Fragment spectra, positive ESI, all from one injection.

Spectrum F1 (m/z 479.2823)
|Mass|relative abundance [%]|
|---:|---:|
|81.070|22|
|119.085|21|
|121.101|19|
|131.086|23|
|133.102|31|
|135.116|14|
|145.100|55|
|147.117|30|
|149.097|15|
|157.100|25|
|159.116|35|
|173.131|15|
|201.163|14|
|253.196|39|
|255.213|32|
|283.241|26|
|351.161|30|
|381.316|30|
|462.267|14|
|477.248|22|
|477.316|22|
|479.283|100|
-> By mass alone: 173.131 C13H17+, 159.116 C12H15+, 147.117 C11H15+, 145.100 C11H13+, 121.101 C9H13+, 119.085 C9H11+, 81.070 C6H9+. Observed at 268 s.

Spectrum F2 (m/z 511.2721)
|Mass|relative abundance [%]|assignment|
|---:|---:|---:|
|95.085|16|C7H11+|
|121.102|17|C9H13+|
|131.085|31|C10H11+|
|133.100|51|C10H13+|
|135.116|19|C10H15+|
|145.100|43|C11H13+|
|147.116|29|C11H15+|
|157.101|71|C12H13+|
|159.116|37|C12H15+|
|183.116|24|C14H15+|
|197.130|17||
|199.148|18|C15H19+|
|211.147|36|C16H19+|
|213.164|20|C16H21+|
|239.179|33|C18H23+|
|253.195|86|C19H25+|
|254.198|21||
|255.210|29|C19H27+|
|351.162|59|C19H27O4S+|
|395.294|100||
|396.297|38||
|413.305|18|C27H41O3+ loss of H2O4S|
-> C27H43O7S+; most likely C27H42O7S as [M+H]+. No structure assigned. Class: Steroids and steroid derivatives. Observed at 270 s.

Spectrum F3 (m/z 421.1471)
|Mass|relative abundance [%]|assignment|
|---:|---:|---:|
|81.069|5|C6H9+|
|91.055|6||
|93.070|6|C7H9+|
|95.048|6||
|107.085|6|C8H11+|
|109.099|9||
|119.086|7|C9H11+|
|131.085|7|C10H11+|
|133.100|8|C10H13+|
|135.079|7|C9H11O+|
|135.117|9|C10H15+|
|139.112|5|C9H15O+|
|149.132|10|C11H17+|
|151.112|6|C10H15O+|
|155.107|10||
|173.117|6|C9H17O3+|
|180.990|9||
|229.142|16|C12H21O4+|
|269.175|28||
|277.218|11||
|419.243|17||
|421.145|100|C19H26NaO9+ precursor|
-> Best ion formula, uncertain: C19H26NaO9+. This scan alone may not settle the call. Observed at 270 s.

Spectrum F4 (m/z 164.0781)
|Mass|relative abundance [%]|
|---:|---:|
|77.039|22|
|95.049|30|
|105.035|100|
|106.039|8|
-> Best ion formula, uncertain: C10H11O2+. The selected precursor is its M+1 isotope peak. Observed at 273 s.

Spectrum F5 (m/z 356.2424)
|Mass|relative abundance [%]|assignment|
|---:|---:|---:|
|79.055|9|C6H7+|
|85.028|25|C4H5O2+|
|85.064|6|C5H9O+|
|91.054|6|C7H7+|
|93.069|26|C7H9+|
|97.065|11|C6H9O+|
|105.034|17|C7H5O+|
|107.085|29|C8H11+|
|109.102|18||
|135.117|77|C10H15+|
|136.119|6||
|144.101|32|C7H14NO2+|
|145.047|10||
|153.128|59|C10H17O+|
|154.129|6||
|163.076|21|C10H11O2+|
|173.042|7||
|177.130|6||
|232.118|58||
|279.158|9|C16H23O4+ loss of C3H11NO|
|297.171|6||
|356.242|100|C19H34NO5+ precursor|
-> C19H34NO5+; most likely C19H33NO5 as [M+H]+. No structure assigned. Class: Fatty Acyls. Observed at 275 s.

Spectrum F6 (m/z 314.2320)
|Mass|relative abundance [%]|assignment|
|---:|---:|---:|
|85.029|14|C4H5O2+|
|98.975|4||
|105.033|35|C7H5O+|
|149.059|100|C9H9O2+|
|150.062|10||
-> The ion is C17H32NO4+. This scan alone may not settle the call. Observed at 277 s.

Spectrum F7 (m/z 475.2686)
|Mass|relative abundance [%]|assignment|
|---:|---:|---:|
|105.033|21|C7H5O+|
|117.091|10|C6H13O2+|
|163.074|100|C10H11O2+|
|164.077|8||
|239.127|37|C13H19O4+|
|255.210|5|C19H27+|
|261.110|6||
|281.226|24|C21H29+|
|282.229|7||
|299.236|22|C21H31O+|
|300.239|7||
-> Best ion formula, uncertain: C27H39O7+. Observed at 278 s.

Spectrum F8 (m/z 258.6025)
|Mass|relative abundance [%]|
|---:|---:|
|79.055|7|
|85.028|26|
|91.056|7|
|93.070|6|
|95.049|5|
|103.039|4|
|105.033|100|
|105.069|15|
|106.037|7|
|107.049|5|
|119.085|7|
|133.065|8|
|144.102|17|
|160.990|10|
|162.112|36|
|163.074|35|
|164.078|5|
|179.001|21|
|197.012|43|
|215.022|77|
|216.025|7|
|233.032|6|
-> No annotation. Observed at 279 s.

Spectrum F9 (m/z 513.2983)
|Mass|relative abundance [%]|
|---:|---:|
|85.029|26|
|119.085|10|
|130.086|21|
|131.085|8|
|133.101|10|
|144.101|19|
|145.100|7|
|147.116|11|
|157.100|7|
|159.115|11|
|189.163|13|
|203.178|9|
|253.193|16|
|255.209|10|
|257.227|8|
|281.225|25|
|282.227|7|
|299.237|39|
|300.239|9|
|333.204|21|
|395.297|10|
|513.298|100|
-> By mass alone: 147.116 C11H15+, 133.101 C10H13+, 131.085 C10H11+, 119.085 C9H11+. Observed at 280 s.

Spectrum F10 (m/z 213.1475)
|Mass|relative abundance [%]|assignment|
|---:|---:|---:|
|67.053|5|C5H7+|
|77.040|8||
|79.055|11||
|81.071|15||
|91.054|15|C7H7+|
|93.069|14|C7H9+|
|95.047|10||
|95.085|10|C7H11+|
|105.034|100|C7H5O+|
|105.069|8|C8H9+|
|106.037|11||
|107.085|13|C8H11+|
|117.071|12||
|131.087|7||
|133.100|6|C10H13+ loss of C2H8O3|
|135.116|7|C10H15+ loss of C2H6O3|
|149.059|38||
|150.064|6||
|159.116|4|C12H15+ loss of 3 H2O|
-> Best ion formula, uncertain: C12H21O3+. Another ion of the same compound would help confirm this. Observed at 283 s.

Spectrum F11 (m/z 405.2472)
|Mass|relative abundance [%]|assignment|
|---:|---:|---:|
|83.086|16||
|97.102|43|C7H13+|
|107.085|24|C8H11+|
|125.095|100|C8H13O+|
|135.081|12|C9H11O+|
|143.105|16||
|149.058|13|C9H9O2+|
|153.091|20|C9H13O2+|
|155.106|13|C9H15O2+|
|171.100|38|C9H15O3+|
|189.112|51|C9H17O4+|
|209.131|18|C16H17+|
|217.143|38|C11H21O4+|
|227.129|56||
|229.145|17||
|241.158|12|C17H21O+|
|245.137|65|C12H21O5+|
|268.183|16||
|335.236|19||
|351.233|14||
|369.239|40||
|387.236|38|C20H35O7+ loss of H2O|
-> Best ion formula, uncertain: C20H37O8+. Observed at 283 s.

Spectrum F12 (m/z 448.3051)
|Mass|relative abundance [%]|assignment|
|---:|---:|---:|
|125.095|35|C8H13O+|
|131.086|17|C10H11+|
|145.100|20|C11H13+|
|157.100|20|C12H13+|
|158.081|30|C7H12NO3+|
|159.118|33||
|161.133|20|C12H17+|
|171.101|33|C9H15O3+|
|185.134|18||
|189.112|46||
|199.147|25|C15H19+|
|211.147|25|C16H19+|
|213.165|18||
|227.127|100|C12H19O4+|
|245.138|97|C12H21O5+|
|319.239|41||
|337.251|67|C24H33O+|
|338.256|17||
|397.224|18||
|412.284|39|C26H38NO3+ loss of 2 H2O|
|413.298|19||
|415.231|24||
-> The ion is C26H42NO5+. Class: Steroids and steroid derivatives. This scan alone may not settle the call. Observed at 288 s.

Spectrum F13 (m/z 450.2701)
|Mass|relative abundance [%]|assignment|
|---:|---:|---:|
|97.102|14|C7H13+|
|107.085|6|C8H11+|
|109.101|4|C8H13+|
|125.095|37|C8H13O+|
|143.107|6|C8H15O2+|
|145.101|7|C11H13+|
|153.091|6|C9H13O2+|
|159.116|5|C12H15+|
|171.101|23|C9H15O3+|
|189.111|39|C9H17O4+|
|227.127|100|C12H19O4+|
|228.131|11||
|245.138|62|C12H21O5+|
|246.141|8||
|268.182|6||
|395.293|16||
|397.221|15|C21H33O7+ loss of 2 H2O + NH3|
|398.226|4||
|413.303|5||
|415.230|25|C21H35O8+ loss of H2O + NH3|
|416.236|5||
|429.300|5||
-> Best ion formula, uncertain: C21H40NO9+. Observed at 293 s.

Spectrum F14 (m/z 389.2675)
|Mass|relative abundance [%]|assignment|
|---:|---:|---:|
|133.101|16|C10H13+|
|145.101|18|C11H13+|
|157.100|21|C12H13+|
|159.116|16|C12H15+|
|183.116|14|C14H15+|
|185.132|15|C14H17+|
|197.131|18|C15H17+|
|199.147|15|C15H19+|
|209.131|16|C16H17+|
|211.147|16|C16H19+|
|225.163|17|C17H21+|
|227.142|20|C16H19O+|
|235.147|17||
|243.138|14||
|245.152|26|C16H21O2+|
|271.168|18|C18H23O2+|
|317.226|30|C24H29+ loss of H8O4|
|335.236|72|C24H31O+ loss of 3 H2O|
|336.239|17||
|353.247|100|C24H33O2+ loss of 2 H2O|
|354.251|22||
|371.258|27|C24H35O3+ loss of H2O|
-> Likely 7-Ketodeoxycholic acid, CC(CCC(=O)O)C1CCC2C3C(=O)CC4CC(O)CCC4(C)C3CC(O)C12C (C24H38O5, [M+H-H2O]+). Class: Steroids and steroid derivatives. Observed at 293 s.
Ranked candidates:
74% 7-Ketodeoxycholic acid, CC(CCC(=O)O)C1CCC2C3C(=O)CC4CC(O)CCC4(C)C3CC(O)C12C as [M+H-H2O]+
4% 9(11),(5beta)-Cholenic acid-3alpha-ol-12-one, CC(CCC(=O)O)C1CCC2C3CCC4CC(O)CCC4(C)C3=CC(=O)C12C as [M+H]+
22% not listed

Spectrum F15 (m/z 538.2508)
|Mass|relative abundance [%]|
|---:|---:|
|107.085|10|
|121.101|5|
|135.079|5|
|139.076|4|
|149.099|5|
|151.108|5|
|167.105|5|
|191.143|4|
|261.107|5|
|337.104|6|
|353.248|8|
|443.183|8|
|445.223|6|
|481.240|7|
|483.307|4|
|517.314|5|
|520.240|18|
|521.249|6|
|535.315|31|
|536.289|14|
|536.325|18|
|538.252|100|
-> Losses from the precursor: H2O to 520.240. By mass alone: 151.108 C5H15N2O3+, 139.076 C8H11O2+, 121.101 C9H13+, 107.085 C8H11+. Observed at 293 s.

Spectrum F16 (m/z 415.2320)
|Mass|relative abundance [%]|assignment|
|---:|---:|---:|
|81.068|12||
|83.086|12||
|93.070|16|C7H9+|
|95.085|21|C7H11+|
|97.101|56|C7H13+|
|105.069|11|C8H9+|
|107.085|20|C8H11+|
|109.100|21|C8H13+|
|117.069|12|C9H9+|
|121.102|15||
|125.095|100|C8H13O+|
|131.086|10|C10H11+|
|135.080|12|C9H11O+|
|145.102|10||
|155.104|12||
|161.133|10||
|171.101|20|C9H15O3+|
|189.110|27||
|227.129|43||
|279.233|12||
|397.218|11||
|415.233|43|C21H35O8+ precursor|
-> C21H35O8+; most likely C21H34O8 as [M+H]+. No structure assigned. Observed at 294 s.

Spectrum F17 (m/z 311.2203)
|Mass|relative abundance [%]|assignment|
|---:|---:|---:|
|81.069|6|C6H9+|
|91.055|7|C7H7+|
|93.070|7|C7H9+|
|97.100|6|C7H13+|
|105.033|34|C7H5O+|
|105.070|6|C8H9+|
|107.084|10|C8H11+|
|119.084|9||
|121.099|9||
|123.080|10|C8H11O+|
|125.060|6|C7H9O2+|
|125.095|8|C8H13O+|
|145.101|9|C11H13+|
|147.115|7||
|149.059|100|C9H9O2+|
|149.098|5||
|159.118|7||
|163.110|12||
|165.127|6|C11H17O+|
|193.123|7||
|195.136|6||
|293.209|13|C18H29O3+ loss of H2O|
-> The ion is C18H31O4+. This scan alone may not settle the call. Observed at 296 s.

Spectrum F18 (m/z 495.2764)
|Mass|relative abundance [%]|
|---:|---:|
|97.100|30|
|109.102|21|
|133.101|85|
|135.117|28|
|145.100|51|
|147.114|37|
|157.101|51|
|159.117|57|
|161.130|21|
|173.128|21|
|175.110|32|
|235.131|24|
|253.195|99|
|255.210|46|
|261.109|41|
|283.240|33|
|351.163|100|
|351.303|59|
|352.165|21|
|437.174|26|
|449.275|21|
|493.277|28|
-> By mass alone: 157.101 C12H13+, 145.100 C11H13+, 135.117 C10H15+, 133.101 C10H13+, 97.100 C7H13+. Observed at 296 s.

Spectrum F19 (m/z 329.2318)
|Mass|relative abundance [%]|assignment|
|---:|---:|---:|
|81.071|6|C6H9+|
|83.048|6|C5H7O+|
|93.069|6|C7H9+|
|95.084|5|C7H11+|
|97.101|5|C7H13+|
|105.033|28|C7H5O+|
|105.071|6||
|109.101|14|C8H13+|
|121.102|9||
|125.096|7|C8H13O+|
|133.101|6|C10H13+|
|139.110|16|C9H15O+|
|147.115|6||
|149.059|100|C9H9O2+|
|151.111|8|C10H15O+|
|155.107|7|C9H15O2+|
|157.122|18|C9H17O2+|
|159.114|5||
|173.115|7||
|193.121|12||
|211.132|13|C12H19O3+|
|293.211|20|C18H29O3+ loss of 2 H2O|
-> Tentatively the lipid FA 18:2;O3 (C18H32O5, [M+H]+). Observed at 301 s.

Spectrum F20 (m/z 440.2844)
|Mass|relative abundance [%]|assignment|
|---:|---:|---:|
|87.045|4|C4H7O2+|
|89.060|5|C4H9O2+|
|103.039|17|C4H7O3+|
|121.085|4|C5H13O3+|
|133.086|9|C6H13O3+|
|135.116|10|C10H15+|
|145.101|4|C11H13+|
|149.061|6||
|197.153|100|C12H21O2+|
|198.155|8||
|207.120|7||
|253.127|4|C10H21O7+|
|275.109|8||
-> C20H42NO9+; most likely C20H38O9 as [M+NH4]+. No structure assigned. Observed at 304 s.

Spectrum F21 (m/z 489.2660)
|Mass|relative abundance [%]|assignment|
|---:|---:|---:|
|125.094|1|C6H14NaO+|
|227.126|2||
|261.130|4|C10H22NaO6+|
|319.135|27|C12H24NaO8+|
|320.138|4||
|395.295|1||
|431.261|7||
|432.262|2||
|471.253|3|C22H40NaO9+ loss of H2O|
|489.266|100|C22H42NaO10+ precursor|
-> C22H42NaO10+; most likely C22H42O10 as [M+Na]+. No structure assigned. Observed at 305 s.

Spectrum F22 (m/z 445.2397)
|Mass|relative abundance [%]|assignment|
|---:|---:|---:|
|93.071|9||
|105.069|13|C8H9+|
|107.085|12|C8H11+|
|119.085|9|C9H11+|
|133.064|75|C9H9O+|
|135.117|10|C10H15+|
|145.099|23||
|149.059|12|C9H9O2+|
|159.116|14|C12H15+|
|171.116|8|C13H15+|
|173.133|9||
|185.133|7||
|187.147|9|C14H19+|
|199.149|10||
|213.163|12|C16H21+|
|227.181|8||
|233.076|11||
|255.209|10||
|275.110|29|C10H20NaO7+|
|429.299|75||
|430.302|13||
|445.239|100|C20H38NaO9+ precursor|
-> C20H38NaO9+; most likely C20H38O9 as [M+Na]+. No structure assigned. Another ion of the same compound would help confirm this. Observed at 306 s.

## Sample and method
Sample origin: Homo sapiens
MS platform: maXis
Study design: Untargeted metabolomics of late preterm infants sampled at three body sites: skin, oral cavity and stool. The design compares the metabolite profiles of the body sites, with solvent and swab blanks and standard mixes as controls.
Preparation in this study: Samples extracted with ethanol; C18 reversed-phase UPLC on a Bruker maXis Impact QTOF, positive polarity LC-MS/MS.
This injection: material: feces; clinical group: healthy late preterm infant; method: C18 RP-UPLC maXis Impact positive mode
